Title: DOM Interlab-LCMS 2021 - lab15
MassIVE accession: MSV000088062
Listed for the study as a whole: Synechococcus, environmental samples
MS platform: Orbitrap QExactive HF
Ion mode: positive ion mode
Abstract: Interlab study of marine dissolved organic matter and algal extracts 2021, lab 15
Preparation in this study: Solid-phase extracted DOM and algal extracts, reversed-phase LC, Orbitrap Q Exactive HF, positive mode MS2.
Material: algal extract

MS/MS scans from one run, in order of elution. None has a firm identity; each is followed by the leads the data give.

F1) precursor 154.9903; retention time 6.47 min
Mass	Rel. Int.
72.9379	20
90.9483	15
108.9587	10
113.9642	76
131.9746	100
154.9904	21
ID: Reads as inorganic or metal-containing ion. Estimated probability 0.80.

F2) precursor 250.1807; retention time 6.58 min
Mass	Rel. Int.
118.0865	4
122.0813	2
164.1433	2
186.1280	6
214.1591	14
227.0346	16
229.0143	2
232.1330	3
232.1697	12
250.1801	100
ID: Best ion formula, uncertain: C15H24NO2+. Estimated probability 0.58.
Peaks:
  118.0865 = C5H12NO2+ loss of C10H12
  164.1433 = C11H18N+ loss of C4H6O2
  186.1280 = C13H16N+ loss of C2H8O2
  214.1591 = C15H20N+ loss of 2 H2O
  232.1697 = C15H22NO+ loss of H2O
  250.1801 = precursor

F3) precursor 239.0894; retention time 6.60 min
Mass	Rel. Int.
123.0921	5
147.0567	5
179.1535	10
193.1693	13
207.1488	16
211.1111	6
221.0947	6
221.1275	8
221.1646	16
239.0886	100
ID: Best ion formula, uncertain: C10H16NaO5+. This ion alone may not settle the call.

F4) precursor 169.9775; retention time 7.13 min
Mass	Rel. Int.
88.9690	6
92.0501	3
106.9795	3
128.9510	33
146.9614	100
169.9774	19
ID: Reads as inorganic or metal-containing ion. Estimated probability 0.80.

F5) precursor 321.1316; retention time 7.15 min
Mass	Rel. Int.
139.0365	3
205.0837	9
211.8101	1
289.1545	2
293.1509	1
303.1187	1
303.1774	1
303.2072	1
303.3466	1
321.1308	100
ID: Formula candidates: C15H22NaO6+ (score 0.08, explains 39%). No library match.

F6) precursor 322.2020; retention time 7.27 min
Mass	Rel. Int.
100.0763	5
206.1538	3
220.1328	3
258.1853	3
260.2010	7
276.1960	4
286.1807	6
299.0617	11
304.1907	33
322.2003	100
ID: Precursor loses 2 H2O to 286.1807. Low-mass fragments fit 100.0763 C5H10NO+. No confident formula. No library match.

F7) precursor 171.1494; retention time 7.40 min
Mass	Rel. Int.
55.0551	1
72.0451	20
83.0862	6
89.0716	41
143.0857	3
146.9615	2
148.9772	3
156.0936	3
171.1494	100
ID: Tentatively 3-Cyclohexyl-1,1-dimethylurea, CN(C)C(=O)NC1CCCCC1 (C9H18N2O, [M+H]+). Estimated probability 0.56.
Ranked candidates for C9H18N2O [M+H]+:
  3-Cyclohexyl-1,1-dimethylurea, CN(C)C(=O)NC1CCCCC1: 0.56
  none of these: 0.44
Peaks:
  72.0451 = C3H6NO+ loss of C6H13N
  83.0862 = C6H11+ loss of C3H8N2O
  89.0716 = C3H9N2O+ loss of C6H10
  171.1494 = precursor

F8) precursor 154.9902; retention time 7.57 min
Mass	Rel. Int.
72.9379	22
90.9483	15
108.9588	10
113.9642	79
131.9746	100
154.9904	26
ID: Reads as inorganic or metal-containing ion. Estimated probability 0.80.

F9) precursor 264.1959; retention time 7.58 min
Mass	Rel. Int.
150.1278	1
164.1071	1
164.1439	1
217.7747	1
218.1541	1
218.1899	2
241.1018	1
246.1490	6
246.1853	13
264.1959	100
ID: Ion C16H26NO2+, likely [M+H]+ of C16H25NO2; structure open. Estimated probability 0.86.
Ranked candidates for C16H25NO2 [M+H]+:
  CC1CC2CC3OC24C(O)CCN2CCCC3C24C1: 0.04
  CC1CCC2(O)N3CCCC4C(=O)CC1C42CCC3: 0.04
  Fawcettimine, CC1CC2CC(=O)C3CCCN4CCCC23C4(O)C1: 0.04
  Lycodoline, CC1CC2CC(=O)C3CCCN4CCCC2(O)C34C1: 0.03
  none of these: 0.85
Peaks:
  150.1278 = C10H16N+ loss of C6H10O2
  164.1071 = C10H14NO+ loss of C6H12O
  164.1439 = C11H18N+ loss of C5H8O2
  218.1541 = C14H20NO+ loss of C2H6O
  246.1853 = C16H24NO+ loss of H2O
  264.1959 = precursor

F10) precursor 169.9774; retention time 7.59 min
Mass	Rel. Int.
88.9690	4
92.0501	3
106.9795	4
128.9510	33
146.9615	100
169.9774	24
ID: Reads as inorganic or metal-containing ion. Estimated probability 0.80.

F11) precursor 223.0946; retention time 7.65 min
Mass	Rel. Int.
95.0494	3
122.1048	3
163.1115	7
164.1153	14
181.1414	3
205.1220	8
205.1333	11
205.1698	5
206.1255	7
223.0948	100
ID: Low-mass fragments fit 95.0494 C6H7O+. No confident formula. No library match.

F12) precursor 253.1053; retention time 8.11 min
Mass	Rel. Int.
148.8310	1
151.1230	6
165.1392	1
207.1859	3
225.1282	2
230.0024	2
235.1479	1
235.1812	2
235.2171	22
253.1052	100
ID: No confident formula. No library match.

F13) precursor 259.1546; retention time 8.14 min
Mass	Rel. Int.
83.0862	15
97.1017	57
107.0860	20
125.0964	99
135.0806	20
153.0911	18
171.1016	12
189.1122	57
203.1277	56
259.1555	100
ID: Ion C13H23O5+, likely [M+H]+ of C13H22O5; structure open. Estimated probability 0.87.
Ranked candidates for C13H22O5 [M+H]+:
  COC(=O)CCCCCCCC(=O)OCC1CO1 (in silico): 0.05
  9-[(3-methyloxiran-2-yl)methoxy]-9-oxononanoic acid, CC1OC1COC(=O)CCCCCCCC(=O)O: 0.04
  10-(oxiran-2-ylmethoxy)-10-oxodecanoic acid, O=C(O)CCCCCCCCC(=O)OCC1CO1: 0.03
  none of these: 0.88
Peaks:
  83.0862 = C6H11+ loss of C7H12O5
  97.1017 = C7H13+ loss of C6H10O5
  107.0860 = C8H11+ loss of C5H12O5
  125.0964 = C8H13O+ loss of C5H10O4
  135.0806 = C9H11O+ loss of C4H12O4
  153.0911 = C9H13O2+ loss of C4H10O3
  171.1016 = C9H15O3+ loss of C4H8O2
  189.1122 = C9H17O4+ loss of C4H6O
  203.1277 = C10H19O4+ loss of C3H4O
  259.1555 = precursor

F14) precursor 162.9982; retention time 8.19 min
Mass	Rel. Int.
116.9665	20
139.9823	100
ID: Reads as inorganic or metal-containing ion. Estimated probability 0.80.

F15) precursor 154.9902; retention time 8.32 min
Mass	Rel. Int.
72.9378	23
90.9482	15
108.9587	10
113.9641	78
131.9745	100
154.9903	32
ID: Reads as inorganic or metal-containing ion. Estimated probability 0.80.
